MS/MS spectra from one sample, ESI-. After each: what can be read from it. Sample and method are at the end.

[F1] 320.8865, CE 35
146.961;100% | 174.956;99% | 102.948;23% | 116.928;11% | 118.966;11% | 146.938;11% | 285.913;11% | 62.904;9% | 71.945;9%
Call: Likely inorganic or metal-containing ion. tR 10 s.

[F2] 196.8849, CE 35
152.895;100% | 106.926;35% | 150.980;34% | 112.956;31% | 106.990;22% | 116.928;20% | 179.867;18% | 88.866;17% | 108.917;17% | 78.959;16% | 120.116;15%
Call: Likely inorganic or metal-containing ion. tR 9 s.

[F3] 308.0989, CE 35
87.009;100% <C3H3O3-> | 217.861;21% | 98.061;20% <C5H8NO-> | 173.871;13% | 170.046;13% <C7H8NO4-> | 101.941;12% | 145.931;9% | 189.865;8% | 145.876;7% | 161.871;5% | 193.881;5% | 208.816;4%
Call: [M-H]- of C11H19NO9; best candidate, uncertain: N-acetylneuraminate, CC(=O)NC1C(O)CC(O)(C(=O)O)OC1C(O)C(O)CO. Class: Organooxygen compounds. tR 9 s.
Structure candidates for C11H19NO9 [M-H]-, most likely first: N-acetylneuraminate, CC(=O)NC1C(O)CC(O)(C(=O)O)OC1C(O)C(O)CO 58% | Aceneuramic acid, CC(=O)NC(C(O)CC(=O)C(=O)O)C(O)C(O)C(O)CO 10% | something else 32%

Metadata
Source: Homo sapiens
Mass spectrometer: Thermo Fusion Tribrid Orbitrap
Treatment: after FMT-AID
Material: colon biopsy
Clinical group: ulcerative colitis
Sample: sample source: Biopsy; chromatography: Reversed phase; ACQUITY UPLC CSH C18 (100 x 1 mm, 1.7 um); factor: Post-FMT
Study: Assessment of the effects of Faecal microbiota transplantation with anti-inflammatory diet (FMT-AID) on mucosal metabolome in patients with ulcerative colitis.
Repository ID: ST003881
